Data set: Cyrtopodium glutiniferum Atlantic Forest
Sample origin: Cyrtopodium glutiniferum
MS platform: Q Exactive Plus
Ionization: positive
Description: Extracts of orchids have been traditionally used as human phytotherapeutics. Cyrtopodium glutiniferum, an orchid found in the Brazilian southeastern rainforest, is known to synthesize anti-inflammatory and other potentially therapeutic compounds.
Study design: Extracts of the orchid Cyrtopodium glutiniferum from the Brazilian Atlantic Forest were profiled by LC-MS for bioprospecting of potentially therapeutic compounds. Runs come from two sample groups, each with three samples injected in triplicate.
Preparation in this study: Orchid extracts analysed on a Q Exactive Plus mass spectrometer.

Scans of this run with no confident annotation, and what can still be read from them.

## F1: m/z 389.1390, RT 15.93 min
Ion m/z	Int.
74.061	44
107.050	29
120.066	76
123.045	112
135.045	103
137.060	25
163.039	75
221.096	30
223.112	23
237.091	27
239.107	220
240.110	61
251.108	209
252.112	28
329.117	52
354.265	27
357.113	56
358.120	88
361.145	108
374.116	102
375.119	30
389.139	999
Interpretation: Ion formula probably C24H21O5+.
Assigned peaks: m/z 389.139 C24H21O5+ (precursor); m/z 374.116 C23H18O5+•; m/z 361.145 C23H21O4+ (loss of CO); m/z 357.113 C23H17O4+ (loss of CH4O); m/z 251.108 C17H15O2+; m/z 239.107 C16H15O2+; m/z 163.039 C9H7O3+; m/z 137.060 C8H9O2+; m/z 135.045 C8H7O2+; m/z 123.045 C7H7O2+; m/z 107.050 C7H7O+

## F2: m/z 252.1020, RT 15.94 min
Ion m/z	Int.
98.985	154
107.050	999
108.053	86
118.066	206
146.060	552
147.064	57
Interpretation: Ion C16H14NO2+, likely [M+H]+ of C16H13NO2; structure open.
Assigned peaks: m/z 146.060 C9H8NO+; m/z 118.066 C8H8N+; m/z 107.050 C7H7O+

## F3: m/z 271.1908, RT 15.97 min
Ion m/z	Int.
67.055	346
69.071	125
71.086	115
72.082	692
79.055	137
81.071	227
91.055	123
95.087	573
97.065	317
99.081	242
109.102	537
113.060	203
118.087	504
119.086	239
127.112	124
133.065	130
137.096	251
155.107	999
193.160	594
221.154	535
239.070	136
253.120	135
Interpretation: Ion C15H27O4+, likely [M+H]+ of C15H26O4; structure open.
Assigned peaks: m/z 221.154 C14H21O2+ (loss of CH6O2); m/z 193.160 C13H21O+ (loss of C2H6O3); m/z 155.107 C9H15O2+; m/z 137.096 C9H13O+; m/z 133.065 C9H9O+; m/z 127.112 C8H15O+; m/z 119.086 C9H11+; m/z 113.060 C6H9O2+; m/z 109.102 C8H13+; m/z 99.081 C6H11O+; m/z 97.065 C6H9O+; m/z 95.087 C7H11+; m/z 91.055 C7H7+; m/z 81.071 C6H9+; m/z 79.055 C6H7+; m/z 71.086 C5H11+; m/z 69.071 C5H9+; m/z 67.055 C5H7+

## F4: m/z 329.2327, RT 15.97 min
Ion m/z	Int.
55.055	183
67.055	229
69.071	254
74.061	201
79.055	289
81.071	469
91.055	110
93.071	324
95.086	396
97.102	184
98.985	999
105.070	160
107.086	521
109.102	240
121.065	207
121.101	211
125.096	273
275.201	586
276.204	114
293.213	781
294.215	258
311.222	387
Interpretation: Ion formula C18H33O5+; adduct and structure open.
Assigned peaks: m/z 293.213 C18H29O3+ (loss of 2 H2O); m/z 125.096 C8H13O+; m/z 121.101 C9H13+; m/z 121.065 C8H9O+; m/z 109.102 C8H13+; m/z 107.086 C8H11+; m/z 105.070 C8H9+; m/z 97.102 C7H13+; m/z 95.086 C7H11+; m/z 93.071 C7H9+; m/z 91.055 C7H7+; m/z 81.071 C6H9+; m/z 79.055 C6H7+; m/z 69.071 C5H9+; m/z 67.055 C5H7+; m/z 55.055 C4H7+

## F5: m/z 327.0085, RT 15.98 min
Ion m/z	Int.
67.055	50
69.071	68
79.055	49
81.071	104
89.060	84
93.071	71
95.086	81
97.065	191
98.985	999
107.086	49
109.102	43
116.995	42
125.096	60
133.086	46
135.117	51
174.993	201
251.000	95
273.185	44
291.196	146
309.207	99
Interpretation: Ion formula probably C9H19Cl3O4P+.

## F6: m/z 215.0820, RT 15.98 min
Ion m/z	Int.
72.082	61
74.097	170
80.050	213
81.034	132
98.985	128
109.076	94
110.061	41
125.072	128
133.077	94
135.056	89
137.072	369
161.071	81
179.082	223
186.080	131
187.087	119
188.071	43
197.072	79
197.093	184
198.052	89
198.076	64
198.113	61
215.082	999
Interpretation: Ion formula C12H11N2O2+; adduct and structure open.

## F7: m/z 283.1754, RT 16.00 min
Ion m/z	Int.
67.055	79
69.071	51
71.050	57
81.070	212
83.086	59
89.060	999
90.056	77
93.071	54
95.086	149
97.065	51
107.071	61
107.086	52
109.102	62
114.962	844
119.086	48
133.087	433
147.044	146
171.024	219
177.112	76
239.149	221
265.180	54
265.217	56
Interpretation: [M+H]+ of C12H26O7, probably Hexaethylene glycol, OCCOCCOCCOCCOCCOCCO.
Ranked candidates for C12H26O7 [M+H]+: 0.79 Hexaethylene glycol, OCCOCCOCCOCCOCCOCCO; 0.21 not listed
Assigned peaks: m/z 177.112 C8H17O4+ (*CCOCCOCCOCCO); m/z 133.087 C6H13O3+ (*CCOCCOCCO); m/z 119.086 C9H11+; m/z 109.102 C8H13+; m/z 107.086 C8H11+; m/z 107.071 C4H11O3+ (*OCCOCCO); m/z 97.065 C6H9O+; m/z 95.086 C7H11+; m/z 93.071 C7H9+; m/z 89.060 C4H9O2+ (*CCOCCO); m/z 83.086 C6H11+; m/z 81.070 C6H9+; m/z 71.050 C4H7O+; m/z 69.071 C5H9+; m/z 67.055 C5H7+

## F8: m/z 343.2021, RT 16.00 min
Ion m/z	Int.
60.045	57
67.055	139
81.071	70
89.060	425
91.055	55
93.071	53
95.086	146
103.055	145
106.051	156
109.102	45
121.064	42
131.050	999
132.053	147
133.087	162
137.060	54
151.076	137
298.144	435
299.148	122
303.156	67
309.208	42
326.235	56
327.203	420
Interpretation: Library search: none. No confident formula. Small ions: 133.087 C6H13O3+, 106.051 C3H8NO3+, 103.055 C8H7+, 95.086 C7H11+, 93.071 C7H9+, 91.055 C7H7+, 89.060 C4H9O2+, 81.071 C6H9+, 67.055 C5H7+. Commonly read as 133.087 (polyethylene glycol unit), 89.060 (polyethylene glycol unit), though other structures fit.

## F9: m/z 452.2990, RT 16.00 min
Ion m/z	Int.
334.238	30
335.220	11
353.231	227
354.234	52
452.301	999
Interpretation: Ion C23H43NNaO6+, likely [M+Na]+ of C23H43NO6; structure open.
Assigned peaks: m/z 452.301 C23H43NNaO6+ (precursor); m/z 353.231 C18H34NaO5+ (loss of C5H9NO); m/z 335.220 C18H32NaO4+; m/z 334.238 C18H33NNaO3+

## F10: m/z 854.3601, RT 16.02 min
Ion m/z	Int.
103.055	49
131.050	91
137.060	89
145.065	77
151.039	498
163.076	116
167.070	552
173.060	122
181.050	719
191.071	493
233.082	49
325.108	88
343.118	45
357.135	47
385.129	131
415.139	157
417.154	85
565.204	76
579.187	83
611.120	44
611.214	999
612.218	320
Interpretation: Ion C44H56NO16+, likely [M+NH4]+ of C44H52O16; structure open. Likely class: Furanoid lignans.
Assigned peaks: m/z 611.214 C32H35O12+; m/z 385.129 C21H21O7+; m/z 357.135 C20H21O6+; m/z 343.118 C19H19O6+; m/z 325.108 C19H17O5+; m/z 233.082 C13H13O4+; m/z 191.071 C11H11O3+; m/z 181.050 C9H9O4+; m/z 173.060 C11H9O2+; m/z 167.070 C9H11O3+; m/z 163.076 C10H11O2+; m/z 151.039 C8H7O3+; m/z 145.065 C10H9O+; m/z 137.060 C8H9O2+; m/z 131.050 C9H7O+; m/z 103.055 C8H7+

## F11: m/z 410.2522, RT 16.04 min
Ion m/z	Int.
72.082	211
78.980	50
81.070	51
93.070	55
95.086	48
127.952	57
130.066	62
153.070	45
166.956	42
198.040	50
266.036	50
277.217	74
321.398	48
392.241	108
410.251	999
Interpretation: Ion formula probably C20H37NNaO6+. A better scan would help confirm this.
Assigned peaks: m/z 410.251 C20H37NNaO6+ (precursor); m/z 277.217 C18H29O2+; m/z 153.070 C12H9+; m/z 130.066 C9H8N+; m/z 95.086 C7H11+; m/z 93.070 C7H9+; m/z 81.070 C6H9+; m/z 78.980 C2NaO2+; m/z 72.082 C4H10N+

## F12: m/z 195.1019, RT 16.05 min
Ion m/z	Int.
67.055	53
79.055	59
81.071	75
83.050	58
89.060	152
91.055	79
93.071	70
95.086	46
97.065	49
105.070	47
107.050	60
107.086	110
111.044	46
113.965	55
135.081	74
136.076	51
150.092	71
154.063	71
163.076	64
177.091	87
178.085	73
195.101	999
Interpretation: Ion C11H15O3+, likely [M+H]+ of C11H14O3; structure open.
Ranked candidates for C11H14O3 [M+H]+: 0.15 Methoxyeugenol, C=CCc1cc(OC)c(O)c(OC)c1; 0.03 4-(1-hydroxybut-3-enyl)-2-methoxyphenol, C=CCC(O)c1ccc(O)c(OC)c1; 0.82 not listed
Assigned peaks: m/z 195.101 C11H15O3+ (precursor); m/z 163.076 C10H11O2+ (loss of CH4O); m/z 154.063 C8H10O3+•; m/z 135.081 C9H11O+ (loss of C2H4O2); m/z 111.044 C6H7O2+ (loss of C5H8O); m/z 107.086 C8H11+ (loss of C3H4O3); m/z 107.050 C7H7O+ (loss of C4H8O2); m/z 105.070 C8H9+ (loss of C3H6O3); m/z 97.065 C6H9O+ (loss of C5H6O2); m/z 95.086 C7H11+; m/z 93.071 C7H9+; m/z 91.055 C7H7+; m/z 83.050 C5H7O+; m/z 81.071 C6H9+; m/z 79.055 C6H7+; m/z 67.055 C5H7+

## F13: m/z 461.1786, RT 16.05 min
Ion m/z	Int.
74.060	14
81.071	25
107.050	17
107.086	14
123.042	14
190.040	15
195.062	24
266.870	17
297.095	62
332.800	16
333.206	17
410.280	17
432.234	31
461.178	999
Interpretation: Ion formula probably C22H30NaO9+. A better scan would help confirm this.

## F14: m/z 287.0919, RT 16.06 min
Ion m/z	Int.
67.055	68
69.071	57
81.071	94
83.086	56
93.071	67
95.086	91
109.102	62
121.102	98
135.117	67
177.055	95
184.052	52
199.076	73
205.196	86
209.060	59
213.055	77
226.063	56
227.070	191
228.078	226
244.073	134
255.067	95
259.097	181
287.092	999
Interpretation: Ion C16H15O5+, likely [M+H]+ of C16H14O5; structure open.
Assigned peaks: m/z 287.092 C16H15O5+ (precursor); m/z 259.097 C15H15O4+ (loss of CO); m/z 255.067 C15H11O4+ (loss of CH4O); m/z 228.078 C14H12O3+•; m/z 226.063 C14H10O3+•; m/z 213.055 C13H9O3+ (loss of C3H6O2); m/z 209.060 C14H9O2+ (loss of C2H6O3); m/z 199.076 C13H11O2+ (loss of C3H4O3); m/z 184.052 C12H8O2+•; m/z 177.055 C10H9O3+; m/z 93.071 C7H9+; m/z 81.071 C6H9+; m/z 69.071 C5H9+; m/z 67.055 C5H7+

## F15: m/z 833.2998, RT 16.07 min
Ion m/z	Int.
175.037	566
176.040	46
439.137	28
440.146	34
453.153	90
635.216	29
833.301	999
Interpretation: Ion C42H50NaO16+, likely [M+Na]+ of C42H50O16; structure open.
Ranked candidates for C42H50O16 [M+Na]+: 0.22 COc1cc(C(O)C(CO)Oc2c(OC)cc(C3OCC4C(c5cc(OC)c(OC(CO)C(O)c6ccc(O)c(OC)c6)c(OC)c5)OCC34)cc2OC)ccc1O; 0.06 COc1cc(C(O)C(CO)Oc2ccc(C(O)C(CO)Oc3c(OC)cc(C4OCC5C(c6cc(OC)c(O)c(OC)c6)OCC45)cc3OC)cc2OC)ccc1O; 0.05 COc1cc(C(O)C(CO)Oc2c(OC)cc(C(O)C(CO)Oc3c(OC)cc(C4Oc5c(OC)cc(C=CCO)cc5C4CO)cc3OC)cc2OC)ccc1O; 0.04 COc1cc(C(O)C(CO)Oc2c(OC)cc(C3OCC4C(c5cc(OC)c(OC(CO)C(O)c6cccc(O)c6OC)c(OC)c5)OCC34)cc2OC)ccc1O; 0.63 not listed
Assigned peaks: m/z 833.301 C42H50NaO16+ (precursor); m/z 635.216 C34H35O12+; m/z 453.153 C23H26NaO8+; m/z 175.037 C8H8NaO3+

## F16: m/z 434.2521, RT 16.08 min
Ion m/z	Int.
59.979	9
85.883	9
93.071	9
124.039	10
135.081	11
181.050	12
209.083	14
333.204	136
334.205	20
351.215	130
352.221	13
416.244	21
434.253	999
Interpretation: Ion C22H37NNaO6+, likely [M+Na]+ of C22H37NO6; structure open.
Ranked candidates for C22H37NO6 [M+Na]+: 0.09 O=C(O)CCCCCCCCCCCCCCC(=O)CC(=O)NC1CCOC1=O (in silico); 0.04 CCCCCCC(=O)CCCCCCC=CC(O)C1OC(=O)C(NC(C)=O)C1O; 0.87 not listed
Assigned peaks: m/z 434.253 C22H37NNaO6+ (precursor); m/z 416.244 C22H35NNaO5+ (loss of H2O); m/z 351.215 C18H32NaO5+ (loss of C4H5NO); m/z 181.050 C9H9O4+; m/z 135.081 C9H11O+; m/z 124.039 C4H7NNaO2+; m/z 93.071 C7H9+

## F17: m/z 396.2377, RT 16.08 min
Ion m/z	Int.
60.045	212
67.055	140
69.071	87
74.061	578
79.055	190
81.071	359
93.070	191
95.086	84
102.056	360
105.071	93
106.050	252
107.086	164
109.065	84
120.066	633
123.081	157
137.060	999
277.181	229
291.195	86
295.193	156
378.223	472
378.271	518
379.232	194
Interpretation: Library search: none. Ranked ion formulas (unconfirmed): C21H34NO6+, score 0.87. Assuming C21H34NO6+: fragment formulas: 295.193 C17H27O4+, 277.181 C17H25O3+, 137.060 C8H9O2+, 123.081 C8H11O+, 120.066 C4H10NO3+, 109.065 C7H9O+, 107.086 C8H11+, 106.050 C3H8NO3+, 105.071 C8H9+, 102.056 C4H8NO2+, 95.086 C7H11+, 93.070 C7H9+, 81.071 C6H9+, 79.055 C6H7+, 74.061 C3H8NO+, 69.071 C5H9+, 67.055 C5H7+, 60.045 C2H6NO+.

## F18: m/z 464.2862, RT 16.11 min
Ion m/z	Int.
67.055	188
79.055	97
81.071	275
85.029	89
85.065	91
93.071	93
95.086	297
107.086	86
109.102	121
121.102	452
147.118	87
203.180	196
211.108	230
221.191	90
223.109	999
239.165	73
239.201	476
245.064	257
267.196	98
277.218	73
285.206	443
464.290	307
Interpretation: Ion formula probably C22H42NO9+. This ion alone may not settle the call.
Assigned peaks: m/z 464.290 C22H42NO9+ (precursor); m/z 239.201 C15H27O2+; m/z 239.165 C14H23O3+; m/z 221.191 C15H25O+; m/z 203.180 C15H23+; m/z 147.118 C11H15+; m/z 121.102 C9H13+; m/z 109.102 C8H13+; m/z 107.086 C8H11+; m/z 95.086 C7H11+; m/z 93.071 C7H9+; m/z 85.065 C5H9O+; m/z 85.029 C4H5O2+; m/z 81.071 C6H9+; m/z 79.055 C6H7+; m/z 67.055 C5H7+

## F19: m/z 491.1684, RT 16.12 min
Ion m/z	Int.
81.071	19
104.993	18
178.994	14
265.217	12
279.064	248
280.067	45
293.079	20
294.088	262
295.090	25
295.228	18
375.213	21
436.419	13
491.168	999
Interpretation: Ion C26H28NaO8+, likely [M+Na]+ of C26H28O8; structure open.
Ranked candidates for C26H28O8 [M+Na]+: 0.14 COc1cc(C(O)C(CO)Oc2c(OC)cc3c(c2OC)-c2ccc(O)cc2CC3)ccc1O (in silico); 0.86 not listed
Assigned peaks: m/z 491.168 C26H28NaO8+ (precursor); m/z 294.088 C16H15NaO4+•; m/z 279.064 C15H12NaO4+; m/z 81.071 C6H9+

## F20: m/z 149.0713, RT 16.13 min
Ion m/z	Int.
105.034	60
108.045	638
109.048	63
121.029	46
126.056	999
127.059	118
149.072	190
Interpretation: Ion formula probably C8H9N2O+. Much of the strong signal is not assigned to this ion.

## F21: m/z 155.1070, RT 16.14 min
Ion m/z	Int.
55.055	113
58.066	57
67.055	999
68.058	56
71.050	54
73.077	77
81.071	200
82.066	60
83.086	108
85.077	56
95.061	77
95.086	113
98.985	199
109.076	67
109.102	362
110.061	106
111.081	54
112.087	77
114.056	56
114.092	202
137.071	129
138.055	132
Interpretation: Ion C9H15O2+, likely [M+H]+ of C9H14O2; structure open.
Assigned peaks: m/z 111.081 C7H11O+ (loss of C2H4O); m/z 109.102 C8H13+ (loss of CH2O2); m/z 95.086 C7H11+ (loss of C2H4O2); m/z 83.086 C6H11+ (loss of C3H4O2); m/z 81.071 C6H9+ (loss of C3H6O2); m/z 71.050 C4H7O+ (loss of C5H8O); m/z 67.055 C5H7+ (loss of C4H8O2); m/z 55.055 C4H7+

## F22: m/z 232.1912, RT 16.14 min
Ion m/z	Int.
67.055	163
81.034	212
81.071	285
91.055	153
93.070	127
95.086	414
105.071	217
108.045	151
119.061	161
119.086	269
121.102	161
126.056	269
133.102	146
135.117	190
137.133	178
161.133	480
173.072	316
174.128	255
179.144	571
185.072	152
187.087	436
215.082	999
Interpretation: Ion formula probably C12H26NO3+.
Assigned peaks: m/z 179.144 C12H19O+ (loss of 2 H2O + NH3); m/z 161.133 C12H17+ (loss of H9NO3); m/z 137.133 C10H17+ (loss of C2H9NO3); m/z 135.117 C10H15+ (loss of C2H11NO3); m/z 133.102 C10H13+ (loss of C2H13NO3); m/z 121.102 C9H13+; m/z 119.086 C9H11+; m/z 105.071 C8H9+; m/z 95.086 C7H11+; m/z 93.070 C7H9+; m/z 91.055 C7H7+; m/z 81.071 C6H9+; m/z 81.034 C5H5O+; m/z 67.055 C5H7+
